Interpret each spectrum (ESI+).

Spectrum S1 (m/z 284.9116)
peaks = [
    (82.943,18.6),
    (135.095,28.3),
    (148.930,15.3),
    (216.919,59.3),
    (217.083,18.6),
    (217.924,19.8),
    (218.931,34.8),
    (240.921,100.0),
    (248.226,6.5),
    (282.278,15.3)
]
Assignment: Likely inorganic or metal-containing ion. A better scan would help confirm this. (p = 0.64). Retention 9.8 min.

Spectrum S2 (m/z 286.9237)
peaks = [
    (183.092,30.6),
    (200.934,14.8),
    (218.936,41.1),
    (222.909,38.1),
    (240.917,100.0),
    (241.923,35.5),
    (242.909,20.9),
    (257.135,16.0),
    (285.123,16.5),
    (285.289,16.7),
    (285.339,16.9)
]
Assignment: Likely inorganic or metal-containing ion. A better scan would help confirm this. (p = 0.78). Retention 9.9 min.

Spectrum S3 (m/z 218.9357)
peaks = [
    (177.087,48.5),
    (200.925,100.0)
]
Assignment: Likely inorganic or metal-containing ion. A better scan would help confirm this. (p = 0.78). Retention 9.9 min.

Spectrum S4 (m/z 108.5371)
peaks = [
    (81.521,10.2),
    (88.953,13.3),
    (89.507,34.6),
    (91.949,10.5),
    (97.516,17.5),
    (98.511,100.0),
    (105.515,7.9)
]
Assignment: Likely inorganic or metal-containing ion. A better scan would help confirm this. (p = 0.78). Retention 10.0 min.

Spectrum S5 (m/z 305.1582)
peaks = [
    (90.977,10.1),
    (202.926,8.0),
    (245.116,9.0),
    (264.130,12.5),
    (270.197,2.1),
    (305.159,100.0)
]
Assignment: Ion formula probably C12H26NaO7+. Another ion of the same compound would help confirm this. Retention 9.8 min.

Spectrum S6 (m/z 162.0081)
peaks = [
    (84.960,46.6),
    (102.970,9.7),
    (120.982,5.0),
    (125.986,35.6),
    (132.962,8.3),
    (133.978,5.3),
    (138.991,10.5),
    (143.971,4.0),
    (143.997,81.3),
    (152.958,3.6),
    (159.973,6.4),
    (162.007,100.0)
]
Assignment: Likely inorganic or metal-containing ion. (p = 0.80). Retention 10.0 min.

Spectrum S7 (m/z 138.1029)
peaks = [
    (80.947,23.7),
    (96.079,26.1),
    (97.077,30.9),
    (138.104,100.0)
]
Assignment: Ion formula probably C7H12N3+. Retention 9.8 min.

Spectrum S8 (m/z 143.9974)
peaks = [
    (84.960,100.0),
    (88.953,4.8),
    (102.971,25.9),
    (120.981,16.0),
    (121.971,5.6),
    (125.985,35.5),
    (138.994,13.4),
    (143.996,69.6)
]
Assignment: Likely inorganic or metal-containing ion. (p = 0.80). Retention 10.0 min.

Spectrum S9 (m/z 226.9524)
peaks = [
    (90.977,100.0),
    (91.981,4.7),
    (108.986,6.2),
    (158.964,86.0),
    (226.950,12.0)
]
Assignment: Likely inorganic or metal-containing ion. (p = 0.80). Retention 10.0 min.

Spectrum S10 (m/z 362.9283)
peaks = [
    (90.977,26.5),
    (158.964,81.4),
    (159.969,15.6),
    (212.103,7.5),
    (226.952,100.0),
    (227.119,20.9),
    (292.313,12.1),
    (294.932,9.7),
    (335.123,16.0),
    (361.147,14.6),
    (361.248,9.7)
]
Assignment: Likely inorganic or metal-containing ion. (p = 0.80). Retention 9.8 min.

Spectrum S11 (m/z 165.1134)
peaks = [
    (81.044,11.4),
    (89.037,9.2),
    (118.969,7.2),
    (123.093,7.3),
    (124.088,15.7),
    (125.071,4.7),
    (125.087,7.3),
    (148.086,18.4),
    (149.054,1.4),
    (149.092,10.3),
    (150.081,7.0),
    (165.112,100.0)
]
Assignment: Ion formula probably C8H13N4+. (p = 0.70). Retention 10.0 min.
Peaks: 165.112 C8H13N4+ precursor | 148.086 C8H10N3+ loss of NH3 | 124.088 C6H10N3+ loss of C2H3N | 123.093 C7H11N2+ loss of CH2N2 | 81.044 C4H5N2+ loss of C4H8N2

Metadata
Organism: Homo sapiens
MS platform: maXis
Sample metadata: clinical group: healthy; material: facial skin swab; extract: ethanol-water 1:1; method: C18 reverse phase, ESI positive, maXis
Project: Shiseido skin samples
Keywords: skin, beauty products
Repository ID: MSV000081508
